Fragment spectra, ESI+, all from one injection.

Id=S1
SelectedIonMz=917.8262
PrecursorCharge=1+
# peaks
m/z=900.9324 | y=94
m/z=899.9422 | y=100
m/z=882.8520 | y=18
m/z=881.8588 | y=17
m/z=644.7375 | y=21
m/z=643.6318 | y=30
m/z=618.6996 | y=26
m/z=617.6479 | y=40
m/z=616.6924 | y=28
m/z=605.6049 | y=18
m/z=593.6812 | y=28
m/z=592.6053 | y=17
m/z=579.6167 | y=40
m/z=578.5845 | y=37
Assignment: The ion is C57H109N2O6+. This ion alone may not settle the call. Retention 28.3 min.

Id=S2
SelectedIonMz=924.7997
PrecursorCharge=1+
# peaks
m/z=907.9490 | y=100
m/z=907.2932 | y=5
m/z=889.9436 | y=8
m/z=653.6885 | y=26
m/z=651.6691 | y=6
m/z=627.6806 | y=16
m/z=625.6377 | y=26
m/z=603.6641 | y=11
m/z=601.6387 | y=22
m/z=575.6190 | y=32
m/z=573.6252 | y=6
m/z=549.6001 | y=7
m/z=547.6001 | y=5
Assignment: Best ion formula, uncertain: C59H106NO6+. Retention 27.6 min.

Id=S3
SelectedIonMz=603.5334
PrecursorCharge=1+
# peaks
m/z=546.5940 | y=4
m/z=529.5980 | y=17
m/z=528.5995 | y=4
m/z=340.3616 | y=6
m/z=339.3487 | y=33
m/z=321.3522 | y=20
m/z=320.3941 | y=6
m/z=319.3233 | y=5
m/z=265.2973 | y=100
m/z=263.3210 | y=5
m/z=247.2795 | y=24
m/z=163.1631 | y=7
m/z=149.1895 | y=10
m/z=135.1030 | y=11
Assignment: The ion is C39H71O4+. This scan alone may not settle the call. Retention 27.8 min.

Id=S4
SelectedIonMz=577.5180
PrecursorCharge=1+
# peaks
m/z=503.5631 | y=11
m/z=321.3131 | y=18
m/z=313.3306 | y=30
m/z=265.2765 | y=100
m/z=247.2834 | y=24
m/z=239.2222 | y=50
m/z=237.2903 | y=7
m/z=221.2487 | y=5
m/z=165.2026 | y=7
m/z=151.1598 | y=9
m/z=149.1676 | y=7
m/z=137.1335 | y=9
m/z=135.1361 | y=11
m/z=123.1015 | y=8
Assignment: The ion is C37H69O4+. This scan alone may not settle the call. Some main peaks are unassigned, so the spectrum may be mixed. Retention 28.3 min.

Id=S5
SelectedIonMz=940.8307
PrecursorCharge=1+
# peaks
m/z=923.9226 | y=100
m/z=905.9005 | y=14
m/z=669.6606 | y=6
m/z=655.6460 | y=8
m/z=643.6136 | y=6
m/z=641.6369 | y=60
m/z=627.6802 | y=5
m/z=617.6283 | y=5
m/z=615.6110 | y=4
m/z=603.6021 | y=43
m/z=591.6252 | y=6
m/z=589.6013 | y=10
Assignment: Best ion formula, uncertain: C60H110NO6+. Some main peaks are unassigned, so the spectrum may be mixed. Retention 28.2 min.

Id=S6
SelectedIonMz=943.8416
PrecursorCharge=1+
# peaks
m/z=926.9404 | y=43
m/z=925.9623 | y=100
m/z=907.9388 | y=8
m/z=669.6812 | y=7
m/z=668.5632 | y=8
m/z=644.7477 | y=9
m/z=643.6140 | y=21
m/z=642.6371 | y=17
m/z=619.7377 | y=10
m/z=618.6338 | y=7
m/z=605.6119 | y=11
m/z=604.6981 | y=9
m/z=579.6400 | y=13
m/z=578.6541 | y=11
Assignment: Best ion formula, uncertain: C59H111N2O6+. This ion alone may not settle the call. Some main peaks are unassigned, so the spectrum may be mixed. Retention 28.3 min.

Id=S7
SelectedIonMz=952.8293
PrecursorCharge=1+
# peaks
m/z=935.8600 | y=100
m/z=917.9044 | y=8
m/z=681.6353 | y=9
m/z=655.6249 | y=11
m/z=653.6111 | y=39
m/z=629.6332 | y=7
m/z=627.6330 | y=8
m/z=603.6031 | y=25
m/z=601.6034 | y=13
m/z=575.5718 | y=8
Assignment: Best ion formula, uncertain: C61H110NO6+. This scan alone may not settle the call. Some main peaks are unassigned, so the spectrum may be mixed. Retention 28.0 min.

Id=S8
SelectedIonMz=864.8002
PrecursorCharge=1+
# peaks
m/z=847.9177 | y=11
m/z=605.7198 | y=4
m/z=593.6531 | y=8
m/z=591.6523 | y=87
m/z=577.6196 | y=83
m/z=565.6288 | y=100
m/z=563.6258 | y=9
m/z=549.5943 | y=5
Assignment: The ion is C54H106NO6+. This scan alone may not settle the call. Retention 28.4 min.

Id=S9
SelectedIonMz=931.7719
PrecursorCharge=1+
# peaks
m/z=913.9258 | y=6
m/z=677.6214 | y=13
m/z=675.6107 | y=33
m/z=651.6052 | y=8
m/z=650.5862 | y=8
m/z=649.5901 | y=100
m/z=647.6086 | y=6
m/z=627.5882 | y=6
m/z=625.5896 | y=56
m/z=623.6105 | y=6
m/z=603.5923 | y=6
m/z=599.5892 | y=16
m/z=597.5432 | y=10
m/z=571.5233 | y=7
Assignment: C59H104NaO6+; most likely C59H104O6 as [M+Na]+. No structure assigned. Likely class: Glycerolipids. This scan alone may not settle the call. Retention 28.1 min.
Peaks: 625.5896: C41H78NaO2+ | 627.5882: C46H75+ | 647.6086: C44H80NaO+ | 651.6052: C43H80NaO2+ | 675.6107: C47H79O2+

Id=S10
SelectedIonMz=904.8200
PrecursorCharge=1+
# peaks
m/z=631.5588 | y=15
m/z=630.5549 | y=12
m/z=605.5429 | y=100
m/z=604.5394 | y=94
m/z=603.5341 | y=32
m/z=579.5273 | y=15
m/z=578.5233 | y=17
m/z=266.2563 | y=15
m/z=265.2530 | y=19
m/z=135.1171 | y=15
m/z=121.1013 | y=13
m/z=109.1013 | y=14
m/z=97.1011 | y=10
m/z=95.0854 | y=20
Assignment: Best ion formula, uncertain: C57H108NO6+. The selected precursor is its M+2 isotope peak. Retention 28.3 min.

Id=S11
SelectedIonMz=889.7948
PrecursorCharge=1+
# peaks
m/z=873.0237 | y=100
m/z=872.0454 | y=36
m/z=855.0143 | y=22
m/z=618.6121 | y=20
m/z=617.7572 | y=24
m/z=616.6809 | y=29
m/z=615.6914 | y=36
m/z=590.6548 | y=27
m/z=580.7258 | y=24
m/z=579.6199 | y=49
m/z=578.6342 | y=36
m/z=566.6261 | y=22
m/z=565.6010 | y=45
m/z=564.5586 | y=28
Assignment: The ion is C55H105N2O6+. This ion alone may not settle the call. Retention 27.8 min.

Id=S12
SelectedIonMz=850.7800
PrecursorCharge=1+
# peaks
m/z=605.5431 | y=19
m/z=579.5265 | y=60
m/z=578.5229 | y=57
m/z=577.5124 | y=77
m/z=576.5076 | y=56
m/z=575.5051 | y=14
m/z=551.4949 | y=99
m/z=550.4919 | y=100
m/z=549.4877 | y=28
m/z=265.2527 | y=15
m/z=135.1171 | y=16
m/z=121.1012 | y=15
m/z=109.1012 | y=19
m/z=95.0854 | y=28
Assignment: Best ion formula, uncertain: C53H102NO6+. The selected precursor is its M+2 isotope peak. Retention 27.7 min.

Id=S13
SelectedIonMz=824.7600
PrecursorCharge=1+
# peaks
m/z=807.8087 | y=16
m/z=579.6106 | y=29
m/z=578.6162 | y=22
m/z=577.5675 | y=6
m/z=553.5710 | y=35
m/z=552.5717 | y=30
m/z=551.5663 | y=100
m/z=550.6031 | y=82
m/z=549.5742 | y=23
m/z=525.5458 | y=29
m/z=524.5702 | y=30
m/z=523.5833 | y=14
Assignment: Best ion formula, uncertain: C51H100NO6+. The selected precursor is its M+2 isotope peak. Retention 27.8 min.

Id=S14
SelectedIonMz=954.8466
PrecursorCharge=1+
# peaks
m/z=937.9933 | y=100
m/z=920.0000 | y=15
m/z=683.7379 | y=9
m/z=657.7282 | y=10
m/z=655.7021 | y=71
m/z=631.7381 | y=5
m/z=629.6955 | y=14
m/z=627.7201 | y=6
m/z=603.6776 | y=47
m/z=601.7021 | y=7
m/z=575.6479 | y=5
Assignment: Best ion formula, uncertain: C61H112NO6+. This scan alone may not settle the call. Retention 28.4 min.

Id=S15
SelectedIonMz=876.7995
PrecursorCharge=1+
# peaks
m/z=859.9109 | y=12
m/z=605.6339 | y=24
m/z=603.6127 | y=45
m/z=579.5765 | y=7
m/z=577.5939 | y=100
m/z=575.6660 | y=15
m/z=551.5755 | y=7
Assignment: C55H106NO6+; most likely C55H102O6 as [M+NH4]+. No structure assigned. Likely class: Glycerolipids. This scan alone may not settle the call. Retention 28.4 min.
Peaks: 551.5755: C37H75O2+ | 577.5939: C39H77O2+

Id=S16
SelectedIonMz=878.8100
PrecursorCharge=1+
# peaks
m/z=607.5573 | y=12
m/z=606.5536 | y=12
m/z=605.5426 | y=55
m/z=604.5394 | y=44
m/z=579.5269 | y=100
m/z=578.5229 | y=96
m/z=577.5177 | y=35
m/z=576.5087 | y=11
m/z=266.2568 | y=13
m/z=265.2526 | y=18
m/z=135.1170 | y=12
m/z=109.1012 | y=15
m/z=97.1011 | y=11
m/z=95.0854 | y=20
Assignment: Best ion formula, uncertain: C55H106NO6+. The selected precursor is its M+2 isotope peak. Retention 28.3 min.

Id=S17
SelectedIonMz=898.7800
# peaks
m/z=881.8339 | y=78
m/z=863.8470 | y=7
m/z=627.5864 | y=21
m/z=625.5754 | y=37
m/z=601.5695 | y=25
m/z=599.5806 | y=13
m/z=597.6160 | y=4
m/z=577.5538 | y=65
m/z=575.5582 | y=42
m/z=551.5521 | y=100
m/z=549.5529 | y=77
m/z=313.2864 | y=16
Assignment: Best ion formula, uncertain: C57H104NO6+. This scan alone may not settle the call. Retention 27.9 min.

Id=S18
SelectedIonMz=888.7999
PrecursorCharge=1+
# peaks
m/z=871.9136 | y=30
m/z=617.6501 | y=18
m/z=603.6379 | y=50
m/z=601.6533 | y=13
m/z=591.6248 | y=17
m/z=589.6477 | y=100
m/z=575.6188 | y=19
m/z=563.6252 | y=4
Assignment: Best ion formula, uncertain: C56H106NO6+. This scan alone may not settle the call. Retention 28.0 min.

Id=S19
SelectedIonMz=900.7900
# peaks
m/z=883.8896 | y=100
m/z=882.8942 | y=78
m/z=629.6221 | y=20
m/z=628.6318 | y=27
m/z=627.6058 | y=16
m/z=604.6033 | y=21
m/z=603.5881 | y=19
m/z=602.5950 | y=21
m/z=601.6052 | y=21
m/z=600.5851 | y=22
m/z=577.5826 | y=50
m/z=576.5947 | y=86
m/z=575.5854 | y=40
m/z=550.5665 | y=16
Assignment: Best ion formula, uncertain: C57H104NO6+. The selected precursor is its M+2 isotope peak. Retention 27.6 min.

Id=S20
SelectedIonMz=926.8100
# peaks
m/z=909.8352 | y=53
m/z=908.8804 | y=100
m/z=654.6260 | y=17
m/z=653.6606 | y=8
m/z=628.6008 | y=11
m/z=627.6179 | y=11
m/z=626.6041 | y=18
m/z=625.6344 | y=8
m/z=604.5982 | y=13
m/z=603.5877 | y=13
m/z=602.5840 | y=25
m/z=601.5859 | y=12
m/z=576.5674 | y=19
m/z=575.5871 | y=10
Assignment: Best ion formula, uncertain: C59H106NO6+. The selected precursor is its M+2 isotope peak. Retention 27.6 min.

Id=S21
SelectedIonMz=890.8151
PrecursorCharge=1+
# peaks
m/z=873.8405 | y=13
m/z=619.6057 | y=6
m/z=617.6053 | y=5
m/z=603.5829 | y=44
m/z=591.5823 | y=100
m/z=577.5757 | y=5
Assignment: Best ion formula, uncertain: C56H108NO6+. Retention 28.4 min.

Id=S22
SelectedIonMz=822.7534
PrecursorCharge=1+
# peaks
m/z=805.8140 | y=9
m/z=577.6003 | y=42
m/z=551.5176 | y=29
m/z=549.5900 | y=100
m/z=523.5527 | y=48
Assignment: Best ion formula, uncertain: C51H100NO6+. This scan alone may not settle the call. Retention 27.7 min.

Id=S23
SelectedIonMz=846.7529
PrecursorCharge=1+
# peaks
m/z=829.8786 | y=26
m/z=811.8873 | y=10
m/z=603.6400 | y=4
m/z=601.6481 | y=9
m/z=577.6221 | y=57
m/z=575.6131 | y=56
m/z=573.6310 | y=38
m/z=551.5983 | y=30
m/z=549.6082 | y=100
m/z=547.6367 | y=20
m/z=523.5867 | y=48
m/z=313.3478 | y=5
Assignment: The ion is C53H100NO6+. This scan alone may not settle the call. Retention 27.6 min.

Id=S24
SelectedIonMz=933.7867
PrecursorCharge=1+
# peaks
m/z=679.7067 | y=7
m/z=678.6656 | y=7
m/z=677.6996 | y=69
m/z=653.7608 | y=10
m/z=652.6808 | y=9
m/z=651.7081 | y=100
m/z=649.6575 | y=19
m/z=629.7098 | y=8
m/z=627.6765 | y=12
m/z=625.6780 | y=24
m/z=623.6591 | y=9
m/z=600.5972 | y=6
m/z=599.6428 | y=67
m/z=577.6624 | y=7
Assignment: Best ion formula, uncertain: C59H106NaO6+. This scan alone may not settle the call. Retention 28.5 min.

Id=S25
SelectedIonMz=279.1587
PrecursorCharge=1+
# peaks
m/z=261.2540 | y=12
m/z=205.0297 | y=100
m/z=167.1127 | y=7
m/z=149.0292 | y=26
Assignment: The ion is C16H23O4+. This scan alone may not settle the call. Some main peaks are unassigned, so the spectrum may be mixed. Retention 28.1 min.

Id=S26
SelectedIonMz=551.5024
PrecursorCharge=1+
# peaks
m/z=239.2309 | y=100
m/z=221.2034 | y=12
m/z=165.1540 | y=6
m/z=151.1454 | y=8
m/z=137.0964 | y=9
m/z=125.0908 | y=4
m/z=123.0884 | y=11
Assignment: Best ion formula, uncertain: C35H67O4+. Retention 28.3 min.

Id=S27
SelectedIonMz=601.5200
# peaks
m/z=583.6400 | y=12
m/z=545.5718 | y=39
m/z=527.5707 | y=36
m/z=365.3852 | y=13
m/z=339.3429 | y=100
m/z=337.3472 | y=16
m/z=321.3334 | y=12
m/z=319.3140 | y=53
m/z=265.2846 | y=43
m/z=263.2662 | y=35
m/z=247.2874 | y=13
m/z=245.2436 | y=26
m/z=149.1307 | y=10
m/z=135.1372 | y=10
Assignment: Best ion formula, uncertain: C39H69O4+. This scan alone may not settle the call. Some main peaks are unassigned, so the spectrum may be mixed. Retention 27.8 min.

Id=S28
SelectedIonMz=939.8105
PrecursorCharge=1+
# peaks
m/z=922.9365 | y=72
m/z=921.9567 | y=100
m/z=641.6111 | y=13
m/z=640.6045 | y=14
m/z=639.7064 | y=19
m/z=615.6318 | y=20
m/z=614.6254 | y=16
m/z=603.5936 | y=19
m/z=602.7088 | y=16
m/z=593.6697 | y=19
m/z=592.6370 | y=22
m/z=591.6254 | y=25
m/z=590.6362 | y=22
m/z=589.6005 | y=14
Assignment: Best ion formula, uncertain: C59H107N2O6+. This ion alone may not settle the call. Retention 27.6 min.

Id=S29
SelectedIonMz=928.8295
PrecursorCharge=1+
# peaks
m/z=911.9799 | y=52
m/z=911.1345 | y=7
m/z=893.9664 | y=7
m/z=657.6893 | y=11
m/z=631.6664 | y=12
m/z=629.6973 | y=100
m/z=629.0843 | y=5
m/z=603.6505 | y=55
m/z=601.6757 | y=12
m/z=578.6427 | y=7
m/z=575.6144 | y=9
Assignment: Best ion formula, uncertain: C59H110NO6+. Retention 28.3 min.
Peaks: 575.6144: C40H79O+ | 629.6973: C45H89+ | 657.6893: C46H89O+

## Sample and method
Organism or sample type: Homo sapiens
MS platform: LTQ Orbitrap Velos
Preparation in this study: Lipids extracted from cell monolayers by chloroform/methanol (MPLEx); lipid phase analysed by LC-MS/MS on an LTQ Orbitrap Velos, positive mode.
Sample metadata: method: lipidomics LC-MS/MS positive mode, LTQ Orbitrap Velos; treatment: mock infection (no virus); time: 48 h; extract: chloroform/methanol lipid phase (MPLEx); material: hepatocarcinoma cell line cells
Dataset: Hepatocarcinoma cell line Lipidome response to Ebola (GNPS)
